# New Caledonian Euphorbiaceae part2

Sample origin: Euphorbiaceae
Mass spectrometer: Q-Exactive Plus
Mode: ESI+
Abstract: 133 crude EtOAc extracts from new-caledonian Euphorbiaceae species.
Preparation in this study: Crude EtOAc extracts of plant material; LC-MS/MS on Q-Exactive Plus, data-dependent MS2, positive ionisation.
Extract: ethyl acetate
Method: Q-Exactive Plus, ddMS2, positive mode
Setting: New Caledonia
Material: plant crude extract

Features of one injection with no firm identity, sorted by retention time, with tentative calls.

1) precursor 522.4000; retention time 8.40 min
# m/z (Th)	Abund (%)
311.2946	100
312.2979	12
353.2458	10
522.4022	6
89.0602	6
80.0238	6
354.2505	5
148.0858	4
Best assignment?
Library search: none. Formula: undetermined. Low-mass fragments fit 89.0602 C4H9O2+.

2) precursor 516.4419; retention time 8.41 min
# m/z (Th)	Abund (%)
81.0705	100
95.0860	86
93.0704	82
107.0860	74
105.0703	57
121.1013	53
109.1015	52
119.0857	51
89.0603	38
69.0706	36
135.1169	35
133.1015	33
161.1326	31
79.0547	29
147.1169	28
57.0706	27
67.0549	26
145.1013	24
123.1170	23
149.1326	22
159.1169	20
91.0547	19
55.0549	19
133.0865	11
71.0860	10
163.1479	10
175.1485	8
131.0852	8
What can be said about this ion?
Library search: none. Formula: undetermined. Low-mass fragments fit 163.1479 C12H19+, 161.1326 C12H17+, 159.1169 C12H15+, 149.1326 C11H17+, 147.1169 C11H15+, 145.1013 C11H13+, 135.1169 C10H15+, 133.1015 C10H13+, 133.0865 C6H13O3+, 131.0852 C10H11+, 123.1170 C9H15+, 121.1013 C9H13+, 119.0857 C9H11+, 109.1015 C8H13+, 107.0860 C8H11+, 105.0703 C8H9+, 95.0860 C7H11+, 93.0704 C7H9+, 91.0547 C7H7+, 89.0603 C4H9O2+, 81.0705 C6H9+, 79.0547 C6H7+, 71.0860 C5H11+. Often a marker: 91.0547 (benzyl or tropylium), 89.0603 (polyethylene glycol unit); isomers are possible.

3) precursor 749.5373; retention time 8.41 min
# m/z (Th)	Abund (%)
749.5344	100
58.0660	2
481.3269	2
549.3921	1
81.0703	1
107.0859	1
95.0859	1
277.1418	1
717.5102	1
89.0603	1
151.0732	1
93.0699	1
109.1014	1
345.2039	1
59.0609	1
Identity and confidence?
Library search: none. Formula: undetermined. Low-mass fragments fit 109.1014 C8H13+, 107.0859 C8H11+, 95.0859 C7H11+, 93.0699 C7H9+, 89.0603 C4H9O2+, 81.0703 C6H9+, 59.0609 C2H7N2+. Often a marker: 89.0603 (polyethylene glycol unit); isomers are possible.

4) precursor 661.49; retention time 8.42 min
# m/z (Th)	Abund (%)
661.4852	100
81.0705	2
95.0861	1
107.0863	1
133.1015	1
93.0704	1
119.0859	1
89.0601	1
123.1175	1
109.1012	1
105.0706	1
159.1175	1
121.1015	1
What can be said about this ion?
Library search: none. Formula: undetermined. Low-mass fragments fit 159.1175 C12H15+, 133.1015 C10H13+, 123.1175 C9H15+, 121.1015 C9H13+, 119.0859 C9H11+, 109.1012 C8H13+, 95.0861 C7H11+, 93.0704 C7H9+, 89.0601 C4H9O2+, 81.0705 C6H9+. Often a marker: 89.0601 (polyethylene glycol unit); isomers are possible.

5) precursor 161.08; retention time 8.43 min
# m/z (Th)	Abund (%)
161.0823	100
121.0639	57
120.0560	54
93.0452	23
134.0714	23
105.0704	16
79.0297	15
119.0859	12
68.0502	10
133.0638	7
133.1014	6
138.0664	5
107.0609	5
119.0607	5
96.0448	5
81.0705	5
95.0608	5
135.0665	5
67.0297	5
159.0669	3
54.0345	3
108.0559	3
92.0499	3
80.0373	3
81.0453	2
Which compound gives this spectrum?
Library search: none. Formula: undetermined. Low-mass fragments fit 107.0609 C6H7N2+, 96.0448 C5H6NO+, 95.0608 C5H7N2+, 93.0452 C5H5N2+, 81.0705 C6H9+, 79.0297 C4H3N2+.

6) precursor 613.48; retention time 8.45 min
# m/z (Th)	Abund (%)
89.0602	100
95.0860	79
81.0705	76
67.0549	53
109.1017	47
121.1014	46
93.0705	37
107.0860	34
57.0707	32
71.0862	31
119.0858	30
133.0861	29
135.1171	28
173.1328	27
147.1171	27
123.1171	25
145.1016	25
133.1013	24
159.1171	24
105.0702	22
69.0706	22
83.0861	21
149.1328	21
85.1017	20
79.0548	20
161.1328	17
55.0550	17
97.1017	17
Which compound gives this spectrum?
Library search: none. Formula: undetermined. Low-mass fragments fit 173.1328 C13H17+, 161.1328 C12H17+, 159.1171 C12H15+, 149.1328 C11H17+, 147.1171 C11H15+, 145.1016 C11H13+, 135.1171 C10H15+, 133.1013 C10H13+, 133.0861 C6H13O3+, 123.1171 C9H15+, 121.1014 C9H13+, 119.0858 C9H11+, 109.1017 C8H13+, 107.0860 C8H11+, 105.0702 C8H9+, 97.1017 C7H13+, 95.0860 C7H11+, 93.0705 C7H9+, 89.0602 C4H9O2+, 85.1017 C6H13+, 83.0861 C6H11+, 81.0705 C6H9+, 79.0548 C6H7+. Often a marker: 133.0861 (polyethylene glycol unit), 89.0602 (polyethylene glycol unit); isomers are possible.

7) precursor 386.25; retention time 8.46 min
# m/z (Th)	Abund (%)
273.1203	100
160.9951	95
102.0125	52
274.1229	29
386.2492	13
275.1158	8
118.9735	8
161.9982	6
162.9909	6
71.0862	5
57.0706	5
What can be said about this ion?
Best ion formula, uncertain: C19H37N4S2+. What was isolated is the M+1 isotope of that ion.

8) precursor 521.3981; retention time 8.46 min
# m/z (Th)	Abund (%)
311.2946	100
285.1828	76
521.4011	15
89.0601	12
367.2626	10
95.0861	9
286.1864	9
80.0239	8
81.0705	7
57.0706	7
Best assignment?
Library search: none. Formula: undetermined. Low-mass fragments fit 95.0861 C7H11+, 89.0601 C4H9O2+, 81.0705 C6H9+.

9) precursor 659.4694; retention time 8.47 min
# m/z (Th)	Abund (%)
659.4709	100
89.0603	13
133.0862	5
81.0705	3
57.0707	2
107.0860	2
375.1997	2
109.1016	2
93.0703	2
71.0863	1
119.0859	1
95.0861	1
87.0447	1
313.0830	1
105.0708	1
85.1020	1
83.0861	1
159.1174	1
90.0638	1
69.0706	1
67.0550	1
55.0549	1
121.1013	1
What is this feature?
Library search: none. Formula: undetermined. Low-mass fragments fit 133.0862 C6H13O3+, 119.0859 C9H11+, 109.1016 C8H13+, 107.0860 C8H11+, 95.0861 C7H11+, 93.0703 C7H9+, 89.0603 C4H9O2+, 87.0447 C4H7O2+, 83.0861 C6H11+, 81.0705 C6H9+. Often a marker: 133.0862 (polyethylene glycol unit), 89.0603 (polyethylene glycol unit); isomers are possible.

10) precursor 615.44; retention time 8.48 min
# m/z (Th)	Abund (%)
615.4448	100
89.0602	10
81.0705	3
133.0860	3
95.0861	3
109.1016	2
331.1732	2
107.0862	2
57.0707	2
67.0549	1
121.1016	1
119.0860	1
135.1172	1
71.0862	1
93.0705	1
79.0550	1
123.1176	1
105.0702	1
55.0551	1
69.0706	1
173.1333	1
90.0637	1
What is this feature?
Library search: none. Formula: undetermined. Low-mass fragments fit 173.1333 C13H17+, 135.1172 C10H15+, 133.0860 C6H13O3+, 121.1016 C9H13+, 119.0860 C9H11+, 109.1016 C8H13+, 107.0862 C8H11+, 105.0702 C8H9+, 95.0861 C7H11+, 93.0705 C7H9+, 89.0602 C4H9O2+, 81.0705 C6H9+. Often a marker: 133.0860 (polyethylene glycol unit), 89.0602 (polyethylene glycol unit); isomers are possible.

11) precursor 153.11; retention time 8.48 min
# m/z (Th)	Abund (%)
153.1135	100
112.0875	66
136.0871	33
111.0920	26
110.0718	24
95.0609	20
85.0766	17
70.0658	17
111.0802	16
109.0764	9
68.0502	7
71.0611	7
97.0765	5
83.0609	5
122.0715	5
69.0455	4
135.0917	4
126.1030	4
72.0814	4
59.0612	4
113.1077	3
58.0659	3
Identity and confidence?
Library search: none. Formula: undetermined. Low-mass fragments fit 85.0766 C4H9N2+, 72.0814 C4H10N+.

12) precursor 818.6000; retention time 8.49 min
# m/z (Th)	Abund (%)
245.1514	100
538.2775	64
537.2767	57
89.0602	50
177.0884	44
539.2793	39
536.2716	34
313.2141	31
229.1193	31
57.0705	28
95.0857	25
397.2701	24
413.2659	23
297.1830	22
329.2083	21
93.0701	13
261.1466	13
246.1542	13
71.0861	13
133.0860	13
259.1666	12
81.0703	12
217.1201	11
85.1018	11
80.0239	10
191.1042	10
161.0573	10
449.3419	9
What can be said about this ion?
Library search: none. Formula: undetermined. Low-mass fragments fit 133.0860 C6H13O3+, 95.0857 C7H11+, 93.0701 C7H9+, 89.0602 C4H9O2+, 85.1018 C6H13+, 81.0703 C6H9+, 71.0861 C5H11+. Often a marker: 89.0602 (polyethylene glycol unit); isomers are possible.

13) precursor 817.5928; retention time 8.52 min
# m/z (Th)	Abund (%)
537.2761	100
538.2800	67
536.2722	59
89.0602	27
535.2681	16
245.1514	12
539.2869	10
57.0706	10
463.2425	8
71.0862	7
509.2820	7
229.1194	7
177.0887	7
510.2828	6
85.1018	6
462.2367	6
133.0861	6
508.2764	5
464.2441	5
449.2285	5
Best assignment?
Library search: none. Formula: undetermined. Low-mass fragments fit 133.0861 C6H13O3+, 89.0602 C4H9O2+, 85.1018 C6H13+, 71.0862 C5H11+. Often a marker: 89.0602 (polyethylene glycol unit); isomers are possible.

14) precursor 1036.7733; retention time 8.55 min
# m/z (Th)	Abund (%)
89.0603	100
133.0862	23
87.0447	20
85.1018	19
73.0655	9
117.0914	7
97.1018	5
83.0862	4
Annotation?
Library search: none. Formula: undetermined. Low-mass fragments fit 133.0862 C6H13O3+, 117.0914 C6H13O2+, 97.1018 C7H13+, 89.0603 C4H9O2+, 87.0447 C4H7O2+, 85.1018 C6H13+. Often a marker: 133.0862 (polyethylene glycol unit), 89.0603 (polyethylene glycol unit); isomers are possible.

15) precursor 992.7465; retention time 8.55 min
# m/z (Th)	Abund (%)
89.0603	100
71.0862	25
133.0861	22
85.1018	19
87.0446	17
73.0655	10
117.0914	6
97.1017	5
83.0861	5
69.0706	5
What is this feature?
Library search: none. Formula: undetermined. Low-mass fragments fit 133.0861 C6H13O3+, 117.0914 C6H13O2+, 89.0603 C4H9O2+, 87.0446 C4H7O2+, 85.1018 C6H13+. Often a marker: 133.0861 (polyethylene glycol unit), 89.0603 (polyethylene glycol unit); isomers are possible.

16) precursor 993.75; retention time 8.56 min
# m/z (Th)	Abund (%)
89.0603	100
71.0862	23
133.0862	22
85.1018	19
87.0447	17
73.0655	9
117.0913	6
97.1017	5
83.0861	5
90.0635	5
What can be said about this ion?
Likely formula C50H102O17 ([M+NH4]+, ion C50H106NO17+). What was isolated is the M+1 isotope of that ion.

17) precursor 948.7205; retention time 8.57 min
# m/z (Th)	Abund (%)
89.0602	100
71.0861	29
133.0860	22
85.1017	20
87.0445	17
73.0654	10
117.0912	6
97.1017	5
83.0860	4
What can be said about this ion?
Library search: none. Formula: undetermined. Low-mass fragments fit 133.0860 C6H13O3+, 117.0912 C6H13O2+, 89.0602 C4H9O2+, 87.0445 C4H7O2+, 85.1017 C6H13+, 73.0654 C4H9O+, 71.0861 C5H11+. Often a marker: 133.0860 (polyethylene glycol unit), 89.0602 (polyethylene glycol unit); isomers are possible.

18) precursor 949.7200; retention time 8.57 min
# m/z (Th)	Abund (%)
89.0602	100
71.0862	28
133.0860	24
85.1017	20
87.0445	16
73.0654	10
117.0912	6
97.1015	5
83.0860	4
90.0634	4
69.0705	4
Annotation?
Likely formula C48H98O16 ([M+NH4]+, ion C48H102NO16+). What was isolated is the M+1 isotope of that ion.

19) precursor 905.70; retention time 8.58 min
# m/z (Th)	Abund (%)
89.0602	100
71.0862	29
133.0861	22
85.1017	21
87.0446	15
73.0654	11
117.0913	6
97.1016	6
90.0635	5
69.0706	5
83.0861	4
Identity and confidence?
Likely formula C46H94O15 ([M+NH4]+, ion C46H98NO15+). What was isolated is the M+1 isotope of that ion.
